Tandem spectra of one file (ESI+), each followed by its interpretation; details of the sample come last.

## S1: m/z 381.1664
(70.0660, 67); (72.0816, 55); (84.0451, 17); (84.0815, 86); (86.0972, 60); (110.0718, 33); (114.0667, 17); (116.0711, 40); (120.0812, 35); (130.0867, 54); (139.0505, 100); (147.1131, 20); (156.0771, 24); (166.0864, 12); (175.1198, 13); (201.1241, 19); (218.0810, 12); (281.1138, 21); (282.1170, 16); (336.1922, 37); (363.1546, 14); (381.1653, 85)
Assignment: By mass alone: 139.0505 C6H7N2O2+, 84.0815 C5H10N+, 70.0660 C4H8N+. Retention time: 9.0 min.

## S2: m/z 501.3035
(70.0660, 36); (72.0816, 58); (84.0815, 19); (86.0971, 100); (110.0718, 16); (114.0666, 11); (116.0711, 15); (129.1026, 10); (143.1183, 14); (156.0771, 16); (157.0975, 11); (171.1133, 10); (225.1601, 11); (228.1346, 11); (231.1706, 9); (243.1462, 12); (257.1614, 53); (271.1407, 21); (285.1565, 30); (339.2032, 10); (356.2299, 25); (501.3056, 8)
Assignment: Ion C22H41N6O7+, likely [M+H]+ of C22H40N6O7; structure open. Retention time: 9.1 min.

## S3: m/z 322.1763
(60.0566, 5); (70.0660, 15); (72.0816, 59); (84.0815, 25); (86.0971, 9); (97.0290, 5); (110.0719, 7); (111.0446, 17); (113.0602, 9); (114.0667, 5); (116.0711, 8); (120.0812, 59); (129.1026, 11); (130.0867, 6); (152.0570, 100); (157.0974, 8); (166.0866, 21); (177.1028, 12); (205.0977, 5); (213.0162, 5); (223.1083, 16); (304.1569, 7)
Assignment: Fragments: 223.1083 C11H15N2O3+, 166.0866 C9H12NO2+, 120.0812 C8H10N+, 111.0446 C6H7O2+, 84.0815 C5H10N+, 72.0816 C4H10N+. The ion is C16H24N3O4+. Retention time: 9.1 min.

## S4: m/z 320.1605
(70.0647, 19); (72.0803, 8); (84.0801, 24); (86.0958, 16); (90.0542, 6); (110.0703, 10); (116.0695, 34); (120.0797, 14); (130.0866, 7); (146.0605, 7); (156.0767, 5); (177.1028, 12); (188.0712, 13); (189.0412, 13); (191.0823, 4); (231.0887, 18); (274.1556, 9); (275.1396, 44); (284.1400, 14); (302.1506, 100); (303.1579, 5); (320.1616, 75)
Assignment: Ion C16H22N3O4+, likely [M+H]+ of C16H21N3O4; structure open. Retention time: 9.1 min.
Structure candidates for C16H21N3O4 [M+H]+, most likely first: Gly-Phe-Pro, NCC(=O)NC(Cc1ccccc1)C(=O)N1CCCC1C(=O)O, p=0.35; Phe-Gly-Pro, NC(Cc1ccccc1)C(=O)NCC(=O)N1CCCC1C(=O)O, p=0.08; other, p=0.57

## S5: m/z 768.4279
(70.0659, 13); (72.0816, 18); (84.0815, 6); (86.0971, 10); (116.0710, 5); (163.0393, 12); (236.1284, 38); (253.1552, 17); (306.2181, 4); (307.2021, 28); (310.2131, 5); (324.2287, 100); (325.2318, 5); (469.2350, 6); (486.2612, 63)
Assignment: By mass alone: 86.0971 C5H12N+, 72.0816 C4H10N+, 70.0659 C4H8N+. Retention time: 9.2 min.

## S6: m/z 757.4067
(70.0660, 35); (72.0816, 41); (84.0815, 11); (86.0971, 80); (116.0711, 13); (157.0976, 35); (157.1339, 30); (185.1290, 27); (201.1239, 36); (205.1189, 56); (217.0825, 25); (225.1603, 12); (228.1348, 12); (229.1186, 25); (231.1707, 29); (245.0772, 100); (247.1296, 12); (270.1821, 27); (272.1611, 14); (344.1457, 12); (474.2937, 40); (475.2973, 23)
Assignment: By mass alone: 86.0971 C5H12N+, 72.0816 C4H10N+, 70.0660 C4H8N+. Retention time: 9.2 min.

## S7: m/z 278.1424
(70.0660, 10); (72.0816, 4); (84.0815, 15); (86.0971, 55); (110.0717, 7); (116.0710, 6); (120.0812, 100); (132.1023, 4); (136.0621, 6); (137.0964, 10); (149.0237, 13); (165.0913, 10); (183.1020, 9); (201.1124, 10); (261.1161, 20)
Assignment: Main product ions: 261.1161 C12H21O4S+, 201.1124 C10H17O4+, 165.0913 C10H13O2+, 137.0964 C9H13O+. Tentative composition C12H24NO4S+. Retention time: 9.2 min.

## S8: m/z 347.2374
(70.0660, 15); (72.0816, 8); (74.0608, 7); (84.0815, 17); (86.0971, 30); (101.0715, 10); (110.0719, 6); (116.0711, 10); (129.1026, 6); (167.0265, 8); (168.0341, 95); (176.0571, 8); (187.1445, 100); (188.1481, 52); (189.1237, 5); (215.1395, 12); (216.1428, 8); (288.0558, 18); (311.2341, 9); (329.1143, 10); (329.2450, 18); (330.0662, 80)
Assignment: The ion is C16H32N3O5+. What was isolated is the M+1 isotope of that ion. Retention time: 9.2 min.

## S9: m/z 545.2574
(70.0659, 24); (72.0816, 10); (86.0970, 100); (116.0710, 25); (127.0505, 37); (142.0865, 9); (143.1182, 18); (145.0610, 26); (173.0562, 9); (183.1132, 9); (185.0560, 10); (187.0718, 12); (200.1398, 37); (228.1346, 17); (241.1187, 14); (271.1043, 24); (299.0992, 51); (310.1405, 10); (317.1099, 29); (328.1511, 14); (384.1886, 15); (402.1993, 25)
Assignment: Ion C22H37N6O10+, likely [M+H]+ of C22H36N6O10; structure open. This scan alone may not settle the call. Retention time: 9.3 min.

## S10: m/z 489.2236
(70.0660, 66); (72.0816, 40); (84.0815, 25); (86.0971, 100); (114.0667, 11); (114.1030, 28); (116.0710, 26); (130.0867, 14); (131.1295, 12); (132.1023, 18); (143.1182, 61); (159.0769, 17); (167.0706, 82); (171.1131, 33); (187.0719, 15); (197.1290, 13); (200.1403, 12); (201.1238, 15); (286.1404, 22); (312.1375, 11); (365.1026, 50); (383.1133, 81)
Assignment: By mass alone: 86.0971 C5H12N+, 72.0816 C4H10N+, 70.0660 C4H8N+. Retention time: 9.3 min.

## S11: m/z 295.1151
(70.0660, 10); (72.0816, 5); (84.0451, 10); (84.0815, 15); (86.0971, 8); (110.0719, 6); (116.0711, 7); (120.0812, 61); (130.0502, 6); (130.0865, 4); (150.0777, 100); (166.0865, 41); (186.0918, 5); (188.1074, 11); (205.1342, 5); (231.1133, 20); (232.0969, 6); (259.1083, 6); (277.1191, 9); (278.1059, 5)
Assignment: By mass alone: 120.0812 C8H10N+, 84.0815 C5H10N+, 84.0451 C4H6NO+. Retention time: 9.4 min.

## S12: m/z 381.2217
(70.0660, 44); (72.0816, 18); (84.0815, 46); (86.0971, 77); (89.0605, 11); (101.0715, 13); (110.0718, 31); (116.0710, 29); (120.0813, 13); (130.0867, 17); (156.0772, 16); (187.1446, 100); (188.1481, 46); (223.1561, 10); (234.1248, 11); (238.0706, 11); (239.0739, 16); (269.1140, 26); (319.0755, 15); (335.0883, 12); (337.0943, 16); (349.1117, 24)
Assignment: Ion C19H30N3O5+, likely [M+H]+ of C19H29N3O5; structure open. What was isolated is the M+1 isotope of that ion. Retention time: 9.4 min.

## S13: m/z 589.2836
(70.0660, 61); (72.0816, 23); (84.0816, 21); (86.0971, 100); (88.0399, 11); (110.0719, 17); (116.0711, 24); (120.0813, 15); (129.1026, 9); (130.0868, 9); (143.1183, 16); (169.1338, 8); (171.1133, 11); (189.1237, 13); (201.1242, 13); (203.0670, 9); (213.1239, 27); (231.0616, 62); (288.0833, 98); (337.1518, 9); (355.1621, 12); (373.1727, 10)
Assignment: By mass alone: 116.0711 C5H10NO2+, 86.0971 C5H12N+, 70.0660 C4H8N+. Retention time: 9.5 min.

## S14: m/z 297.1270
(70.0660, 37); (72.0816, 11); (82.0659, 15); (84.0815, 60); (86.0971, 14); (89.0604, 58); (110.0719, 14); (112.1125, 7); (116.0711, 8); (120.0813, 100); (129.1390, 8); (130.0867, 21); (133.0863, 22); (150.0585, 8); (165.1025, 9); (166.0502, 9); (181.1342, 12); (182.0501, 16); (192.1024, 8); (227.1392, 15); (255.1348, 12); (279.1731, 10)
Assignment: Peaks explained: 227.1392 C11H19N2O3+, 130.0867 C6H12NO2+, 120.0813 C8H10N+, 84.0815 C5H10N+, 82.0659 C5H8N+, 70.0660 C4H8N+. Ion C14H21N2O3S+, likely [M+H]+ of C14H20N2O3S; structure open. Retention time: 9.6 min.

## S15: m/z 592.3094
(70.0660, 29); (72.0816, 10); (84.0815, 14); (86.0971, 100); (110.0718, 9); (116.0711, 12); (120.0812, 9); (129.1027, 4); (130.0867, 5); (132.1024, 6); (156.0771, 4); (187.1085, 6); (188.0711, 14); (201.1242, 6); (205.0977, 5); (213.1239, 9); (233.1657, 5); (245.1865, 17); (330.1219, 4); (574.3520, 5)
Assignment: By mass alone: 86.0971 C5H12N+, 84.0815 C5H10N+, 70.0660 C4H8N+. Retention time: 9.6 min.

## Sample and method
Source given for the study: C57BL/6
Acquired on: Q-Exactive
Study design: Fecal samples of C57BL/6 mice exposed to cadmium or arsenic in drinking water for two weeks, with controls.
Sample: method: nanoLC Q-Exactive positive DDA
Project: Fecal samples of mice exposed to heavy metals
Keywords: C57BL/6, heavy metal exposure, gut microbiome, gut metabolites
